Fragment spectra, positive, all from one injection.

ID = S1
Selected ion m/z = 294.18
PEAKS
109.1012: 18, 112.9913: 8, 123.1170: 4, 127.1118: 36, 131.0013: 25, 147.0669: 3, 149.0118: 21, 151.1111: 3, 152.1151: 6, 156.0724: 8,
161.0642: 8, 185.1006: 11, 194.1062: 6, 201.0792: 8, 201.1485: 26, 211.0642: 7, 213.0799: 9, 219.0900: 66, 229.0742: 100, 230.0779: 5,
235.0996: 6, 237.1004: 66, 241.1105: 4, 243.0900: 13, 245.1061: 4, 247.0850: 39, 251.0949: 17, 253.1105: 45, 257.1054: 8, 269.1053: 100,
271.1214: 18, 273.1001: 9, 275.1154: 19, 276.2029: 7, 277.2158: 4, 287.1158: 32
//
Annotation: Small ions: 127.1118 C8H15O+, 109.1012 C8H13+. No formula scored well. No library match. Elutes at 3.7 min.

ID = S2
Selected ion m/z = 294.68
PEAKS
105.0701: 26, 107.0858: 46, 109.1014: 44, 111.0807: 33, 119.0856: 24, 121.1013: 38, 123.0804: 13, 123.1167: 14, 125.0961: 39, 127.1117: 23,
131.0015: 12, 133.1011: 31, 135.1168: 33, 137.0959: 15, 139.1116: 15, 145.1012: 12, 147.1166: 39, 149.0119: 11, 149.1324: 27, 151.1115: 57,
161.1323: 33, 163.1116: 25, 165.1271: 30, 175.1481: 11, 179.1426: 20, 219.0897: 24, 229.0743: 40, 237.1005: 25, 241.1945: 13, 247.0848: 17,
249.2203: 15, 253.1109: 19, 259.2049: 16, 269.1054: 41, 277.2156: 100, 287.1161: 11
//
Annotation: No formula scored well. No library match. Elutes at 3.8 min.

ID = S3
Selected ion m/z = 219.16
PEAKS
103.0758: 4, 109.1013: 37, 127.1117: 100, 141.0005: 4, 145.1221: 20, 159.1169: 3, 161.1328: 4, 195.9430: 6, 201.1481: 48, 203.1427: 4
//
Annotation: Small ions: 127.1117 C8H15O+. No formula scored well. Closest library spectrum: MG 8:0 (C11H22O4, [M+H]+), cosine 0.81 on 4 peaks; too weak to name it. Elutes at 3.7 min.

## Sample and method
Listed for the study as a whole: Homo sapiens, Felis catus
Mass spectrometer: qExactive
Preparation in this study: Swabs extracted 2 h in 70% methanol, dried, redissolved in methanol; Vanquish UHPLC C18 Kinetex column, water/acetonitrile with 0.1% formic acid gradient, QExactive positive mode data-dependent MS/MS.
Extract: 70% methanol swab extract
Method: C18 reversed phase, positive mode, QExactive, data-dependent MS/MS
Project: Fermentation Festival Samples GNPS
MassIVE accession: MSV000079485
